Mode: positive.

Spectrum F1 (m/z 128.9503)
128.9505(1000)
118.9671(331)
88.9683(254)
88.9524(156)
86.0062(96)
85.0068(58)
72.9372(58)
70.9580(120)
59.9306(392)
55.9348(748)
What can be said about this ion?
Reads as inorganic or metal-containing ion. It comes off at 6.5 min.

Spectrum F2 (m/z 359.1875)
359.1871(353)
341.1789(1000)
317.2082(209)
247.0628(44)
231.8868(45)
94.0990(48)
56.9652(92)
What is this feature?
Formula candidates: C18H31O5S+, score 0.12. It comes off at 6.5 min.

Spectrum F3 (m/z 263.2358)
263.2363(1000) precursor
245.2253(455) C18H29+ (loss of H2O)
133.1008(237) C10H13+
123.1166(272) C9H15+
121.1009(238) C9H13+
109.1011(427) C8H13+
107.0853(195) C8H11+
95.0853(513) C7H11+
81.0699(670) C6H9+
67.0544(316) C5H7+
What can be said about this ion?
Composition C18H31O+; not identified further. Class: Fatty Acyls. It comes off at 6.5 min.

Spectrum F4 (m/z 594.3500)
559.7779(91)
453.3198(460)
405.3084(78)
184.0730(1000)
146.9818(70) C2H5NaO4P+
115.0387(81) C5H7O3+
104.1066(808) C5H14NO+
87.0440(97) C4H7O2+
86.0962(319) C5H12N+
83.0858(75) C6H11+
What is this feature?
Tentative composition C30H54NNaO7P+. Class: Glycerophospholipids. A better scan would help confirm this. It comes off at 6.5 min.

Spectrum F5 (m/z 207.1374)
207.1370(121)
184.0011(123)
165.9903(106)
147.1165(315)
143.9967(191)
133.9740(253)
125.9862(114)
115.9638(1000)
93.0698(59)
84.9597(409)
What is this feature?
Tentative composition C13H19O2+. Much of the strong signal is not assigned to this ion. It comes off at 6.6 min.

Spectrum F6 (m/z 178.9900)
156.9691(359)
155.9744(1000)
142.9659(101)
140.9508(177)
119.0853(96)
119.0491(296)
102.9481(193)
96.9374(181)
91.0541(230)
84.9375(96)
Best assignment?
Reads as inorganic or metal-containing ion. It comes off at 6.6 min.

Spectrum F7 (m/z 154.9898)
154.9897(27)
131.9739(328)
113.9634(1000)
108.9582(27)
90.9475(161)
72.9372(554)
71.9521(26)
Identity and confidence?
Reads as inorganic or metal-containing ion. It comes off at 6.6 min.

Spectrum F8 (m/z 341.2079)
341.2093(1000) precursor
109.1009(31) C8H13+
95.0853(105) C7H11+
85.1013(97) C6H13+
83.0852(27) C6H11+
81.0700(45) C6H9+
71.0856(128) C5H11+
69.0698(27) C5H9+
57.0704(196) C4H9+
57.0338(51) C3H5O+
Identity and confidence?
Tentative composition C20H30NaO3+. A better scan would help confirm this. It comes off at 6.6 min.

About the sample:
Organism: Mus musculus
Instrument: Q Exactive
Preparation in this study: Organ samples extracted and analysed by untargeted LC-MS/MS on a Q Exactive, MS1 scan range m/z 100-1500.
Sample: sex: female
Study: ABX 3D Mouse Plates 22-28
Tags: 3DMouse
